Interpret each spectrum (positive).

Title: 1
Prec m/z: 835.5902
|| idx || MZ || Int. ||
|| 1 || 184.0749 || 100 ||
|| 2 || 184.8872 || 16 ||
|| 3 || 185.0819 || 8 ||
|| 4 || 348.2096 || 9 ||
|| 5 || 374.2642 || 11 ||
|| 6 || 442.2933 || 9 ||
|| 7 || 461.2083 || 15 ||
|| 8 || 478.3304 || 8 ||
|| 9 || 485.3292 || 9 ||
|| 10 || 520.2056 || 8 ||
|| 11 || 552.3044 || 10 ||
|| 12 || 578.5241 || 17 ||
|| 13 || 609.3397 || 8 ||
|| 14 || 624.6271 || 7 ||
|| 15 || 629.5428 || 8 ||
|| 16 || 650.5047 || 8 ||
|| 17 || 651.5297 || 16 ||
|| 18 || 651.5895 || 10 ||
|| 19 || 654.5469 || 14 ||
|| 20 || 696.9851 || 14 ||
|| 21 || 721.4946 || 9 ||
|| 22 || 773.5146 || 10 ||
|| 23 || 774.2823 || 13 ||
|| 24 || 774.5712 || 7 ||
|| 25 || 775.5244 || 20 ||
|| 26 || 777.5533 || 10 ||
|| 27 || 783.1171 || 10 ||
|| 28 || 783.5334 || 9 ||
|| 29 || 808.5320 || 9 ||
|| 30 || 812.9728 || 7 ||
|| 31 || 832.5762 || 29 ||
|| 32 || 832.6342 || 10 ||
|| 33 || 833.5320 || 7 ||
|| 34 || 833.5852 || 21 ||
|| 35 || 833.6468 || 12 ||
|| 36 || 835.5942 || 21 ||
Best ion formula, uncertain: C47H84N2O8P+. It comes off at 369 s.
Peaks:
- 461.2083 = C20H34N2O8P+
- 478.3304 = C24H49NO6P+
- 552.3044 = C29H47NO7P+
- 773.5146 = C44H74N2O7P+ loss of C3H10O
- 774.5712 = C46H81NO6P+ loss of CH3NO2
- 775.5244 = C45H76O8P+ loss of C2H8N2
- 777.5533 = C44H78N2O7P+ loss of C3H6O
- 835.5942 = C47H84N2O8P+ precursor

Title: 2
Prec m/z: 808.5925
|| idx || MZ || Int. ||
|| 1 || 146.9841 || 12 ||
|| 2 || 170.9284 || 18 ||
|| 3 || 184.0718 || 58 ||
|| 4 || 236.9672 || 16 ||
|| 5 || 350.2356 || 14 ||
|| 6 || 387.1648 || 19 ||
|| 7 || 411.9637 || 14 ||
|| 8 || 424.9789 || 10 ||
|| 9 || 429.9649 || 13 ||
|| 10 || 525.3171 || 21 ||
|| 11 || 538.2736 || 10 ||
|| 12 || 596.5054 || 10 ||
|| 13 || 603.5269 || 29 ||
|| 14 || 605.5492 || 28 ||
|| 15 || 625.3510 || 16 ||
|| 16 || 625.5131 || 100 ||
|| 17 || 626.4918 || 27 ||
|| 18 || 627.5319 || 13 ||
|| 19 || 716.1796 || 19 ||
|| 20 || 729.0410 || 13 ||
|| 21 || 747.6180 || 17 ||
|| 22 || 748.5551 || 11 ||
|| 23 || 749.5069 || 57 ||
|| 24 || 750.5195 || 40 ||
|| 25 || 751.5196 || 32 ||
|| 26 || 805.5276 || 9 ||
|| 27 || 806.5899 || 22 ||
Best ion formula, uncertain: C44H84NNaO8P+. A better scan would help confirm this. (p = 0.66). It comes off at 437 s.
Peaks:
- 146.9841 = C4H4O4P+
- 350.2356 = C20H32NO4+
- 748.5551 = C42H80NNaO6P+ loss of C2H4O2
- 749.5069 = C41H75NaO8P+ loss of C3H9N
- 751.5196 = C41H77NaO8P+ loss of C3H7N

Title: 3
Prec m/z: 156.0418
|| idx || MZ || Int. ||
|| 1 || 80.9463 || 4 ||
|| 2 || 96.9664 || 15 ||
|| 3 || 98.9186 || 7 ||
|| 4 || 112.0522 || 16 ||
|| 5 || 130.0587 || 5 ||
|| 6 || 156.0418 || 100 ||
Best ion formula, uncertain: C3H11NO4P+. It comes off at 15 s.

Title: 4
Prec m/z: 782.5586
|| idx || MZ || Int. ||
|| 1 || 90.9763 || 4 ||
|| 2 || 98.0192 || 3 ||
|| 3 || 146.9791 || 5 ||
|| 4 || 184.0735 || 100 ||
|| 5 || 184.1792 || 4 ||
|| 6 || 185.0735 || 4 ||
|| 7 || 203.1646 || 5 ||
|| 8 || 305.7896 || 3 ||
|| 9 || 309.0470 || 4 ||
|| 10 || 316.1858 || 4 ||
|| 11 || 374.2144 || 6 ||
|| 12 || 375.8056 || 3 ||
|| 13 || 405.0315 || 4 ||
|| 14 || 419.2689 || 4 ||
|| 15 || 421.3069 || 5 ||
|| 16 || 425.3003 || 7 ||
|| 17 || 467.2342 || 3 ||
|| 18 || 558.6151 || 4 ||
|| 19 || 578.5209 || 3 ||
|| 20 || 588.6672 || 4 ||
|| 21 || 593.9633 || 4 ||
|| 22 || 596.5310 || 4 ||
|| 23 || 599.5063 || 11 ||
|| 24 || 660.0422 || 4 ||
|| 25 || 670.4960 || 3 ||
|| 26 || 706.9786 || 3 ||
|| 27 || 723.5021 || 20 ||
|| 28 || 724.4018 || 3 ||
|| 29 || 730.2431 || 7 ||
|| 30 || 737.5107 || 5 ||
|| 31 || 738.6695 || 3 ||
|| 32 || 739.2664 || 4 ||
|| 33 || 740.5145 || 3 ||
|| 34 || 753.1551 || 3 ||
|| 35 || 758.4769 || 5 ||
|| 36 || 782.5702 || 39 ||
Best ion formula, uncertain: C42H82NNaO8P+. Class: Glycerophospholipids. Another ion of the same compound would help confirm this. (p = 0.89). It comes off at 278 s.
Peaks:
- 203.1646 = C11H23O3+
- 723.5021 = C39H73NaO8P+ loss of C3H9N
- 737.5107 = C40H75NaO8P+ loss of C2H7N
- 782.5702 = C42H82NNaO8P+ precursor

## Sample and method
Organism: Homo sapiens
Instrument: maXis
Preparation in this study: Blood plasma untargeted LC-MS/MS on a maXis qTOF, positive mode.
This injection: clinical group: after antibiotics; method: LC-MS/MS positive mode maXis; treatment: probe drugs (omeprazole, dextromethorphan, caffeine, midazolam); material: blood plasma; time: 300 min after dosing
Project: INN - Drug Metabolism Blood
